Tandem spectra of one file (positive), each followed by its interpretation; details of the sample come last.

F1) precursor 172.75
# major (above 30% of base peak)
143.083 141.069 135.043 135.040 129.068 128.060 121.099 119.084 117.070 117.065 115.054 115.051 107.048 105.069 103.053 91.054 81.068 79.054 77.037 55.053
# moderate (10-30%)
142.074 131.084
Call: Unassigned. tR 1313 s.

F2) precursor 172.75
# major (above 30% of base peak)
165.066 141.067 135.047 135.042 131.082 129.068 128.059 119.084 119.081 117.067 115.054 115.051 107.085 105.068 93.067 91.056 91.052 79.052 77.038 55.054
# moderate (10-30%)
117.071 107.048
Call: Not annotated. tR 1313 s.

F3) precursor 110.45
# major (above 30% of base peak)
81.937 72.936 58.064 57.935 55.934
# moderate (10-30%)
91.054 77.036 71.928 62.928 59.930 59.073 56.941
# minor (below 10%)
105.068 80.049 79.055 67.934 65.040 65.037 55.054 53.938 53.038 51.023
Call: Not annotated. tR 1313 s.

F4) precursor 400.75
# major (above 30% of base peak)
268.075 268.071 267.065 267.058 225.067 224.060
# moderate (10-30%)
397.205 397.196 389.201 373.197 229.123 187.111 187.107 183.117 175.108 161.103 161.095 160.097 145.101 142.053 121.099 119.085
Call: Small ions: 160.097 C7H14NO3+, 119.085 C9H11+. tR 1311 s.

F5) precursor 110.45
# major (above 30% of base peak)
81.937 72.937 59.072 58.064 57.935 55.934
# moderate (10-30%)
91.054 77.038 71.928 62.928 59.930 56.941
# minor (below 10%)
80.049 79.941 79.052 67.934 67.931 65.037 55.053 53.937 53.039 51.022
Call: Unassigned. tR 1311 s.

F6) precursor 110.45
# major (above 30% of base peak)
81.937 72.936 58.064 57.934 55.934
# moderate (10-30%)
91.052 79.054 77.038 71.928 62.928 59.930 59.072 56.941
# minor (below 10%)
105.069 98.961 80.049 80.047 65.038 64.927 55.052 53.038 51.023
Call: No annotation. tR 1312 s.

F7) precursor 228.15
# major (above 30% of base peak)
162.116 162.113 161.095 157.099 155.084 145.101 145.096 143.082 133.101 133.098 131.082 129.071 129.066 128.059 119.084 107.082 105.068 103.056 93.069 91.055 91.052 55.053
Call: Small ions: 107.082 C3H11N2O2+. tR 1315 s.

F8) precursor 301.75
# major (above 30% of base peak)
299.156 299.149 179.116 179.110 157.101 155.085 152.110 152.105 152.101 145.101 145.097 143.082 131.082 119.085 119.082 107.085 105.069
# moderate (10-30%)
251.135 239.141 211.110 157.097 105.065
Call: Not annotated. tR 1312 s.

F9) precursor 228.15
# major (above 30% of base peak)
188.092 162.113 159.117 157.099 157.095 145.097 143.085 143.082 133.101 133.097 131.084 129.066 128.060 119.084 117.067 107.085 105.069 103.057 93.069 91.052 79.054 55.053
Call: Small ions: 159.117 C12H15+. tR 1313 s.

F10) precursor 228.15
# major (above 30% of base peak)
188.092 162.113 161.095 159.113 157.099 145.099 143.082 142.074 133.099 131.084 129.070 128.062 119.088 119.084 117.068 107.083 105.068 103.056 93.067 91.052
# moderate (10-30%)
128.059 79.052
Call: Small ions: 129.070 C10H9+. tR 1313 s.

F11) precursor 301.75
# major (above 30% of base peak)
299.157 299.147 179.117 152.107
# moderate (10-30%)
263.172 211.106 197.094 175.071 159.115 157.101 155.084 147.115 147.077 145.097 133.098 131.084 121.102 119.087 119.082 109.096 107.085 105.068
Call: Unassigned. tR 1311 s.

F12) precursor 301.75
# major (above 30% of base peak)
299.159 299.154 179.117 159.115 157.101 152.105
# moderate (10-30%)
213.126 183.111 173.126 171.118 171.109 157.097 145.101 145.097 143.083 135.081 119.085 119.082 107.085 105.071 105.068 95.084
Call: No confident match or formula. tR 1312 s.

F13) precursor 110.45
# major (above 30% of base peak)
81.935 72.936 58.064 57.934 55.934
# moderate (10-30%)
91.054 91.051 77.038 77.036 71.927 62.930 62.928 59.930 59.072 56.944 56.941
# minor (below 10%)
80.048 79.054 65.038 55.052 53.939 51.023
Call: No annotation. tR 1313 s.

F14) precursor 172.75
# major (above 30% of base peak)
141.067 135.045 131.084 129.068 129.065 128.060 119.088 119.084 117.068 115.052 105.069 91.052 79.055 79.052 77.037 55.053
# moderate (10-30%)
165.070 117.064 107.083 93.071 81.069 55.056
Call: No confident match or formula. tR 1315 s.

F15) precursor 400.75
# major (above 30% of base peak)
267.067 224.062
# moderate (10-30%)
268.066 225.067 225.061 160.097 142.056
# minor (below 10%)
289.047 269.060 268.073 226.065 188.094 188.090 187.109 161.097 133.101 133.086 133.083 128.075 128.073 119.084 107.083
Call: Small ions: 160.097 C7H14NO3+. tR 1314 s.

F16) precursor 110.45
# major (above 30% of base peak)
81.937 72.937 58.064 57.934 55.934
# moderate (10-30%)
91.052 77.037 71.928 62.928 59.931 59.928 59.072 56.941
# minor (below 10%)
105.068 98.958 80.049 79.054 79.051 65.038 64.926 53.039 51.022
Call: Not annotated. tR 1315 s.

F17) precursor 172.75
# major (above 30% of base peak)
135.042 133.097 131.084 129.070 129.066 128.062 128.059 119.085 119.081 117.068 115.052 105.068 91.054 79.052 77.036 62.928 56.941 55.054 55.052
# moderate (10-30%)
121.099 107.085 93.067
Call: Not annotated. tR 1316 s.

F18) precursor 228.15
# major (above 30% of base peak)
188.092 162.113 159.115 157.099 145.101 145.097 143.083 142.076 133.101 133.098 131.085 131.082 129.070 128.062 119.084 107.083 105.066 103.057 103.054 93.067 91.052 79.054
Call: Small ions: 131.085 C10H11+, 129.070 C10H9+, 103.054 C8H7+. tR 1314 s.

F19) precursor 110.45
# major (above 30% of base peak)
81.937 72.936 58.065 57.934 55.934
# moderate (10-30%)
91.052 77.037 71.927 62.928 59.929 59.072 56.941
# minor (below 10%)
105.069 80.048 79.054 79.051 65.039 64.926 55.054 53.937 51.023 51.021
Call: Unassigned. tR 1314 s.

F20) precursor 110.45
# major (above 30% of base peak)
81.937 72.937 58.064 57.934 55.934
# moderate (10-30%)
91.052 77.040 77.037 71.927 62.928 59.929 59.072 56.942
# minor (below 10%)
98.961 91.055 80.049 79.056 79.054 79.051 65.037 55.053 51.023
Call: Unassigned. tR 1315 s.

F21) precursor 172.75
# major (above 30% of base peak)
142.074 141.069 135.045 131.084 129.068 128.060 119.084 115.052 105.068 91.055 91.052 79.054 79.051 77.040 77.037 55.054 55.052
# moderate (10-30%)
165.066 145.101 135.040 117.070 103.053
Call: No confident match or formula. tR 1312 s.

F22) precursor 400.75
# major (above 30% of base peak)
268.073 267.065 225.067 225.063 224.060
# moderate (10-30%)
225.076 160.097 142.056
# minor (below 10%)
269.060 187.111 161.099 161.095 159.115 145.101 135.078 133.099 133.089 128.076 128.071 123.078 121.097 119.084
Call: Small ions: 160.097 C7H14NO3+, 121.097 C4H13N2O2+. tR 1312 s.

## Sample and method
Species named by the depositors: Water
Sample: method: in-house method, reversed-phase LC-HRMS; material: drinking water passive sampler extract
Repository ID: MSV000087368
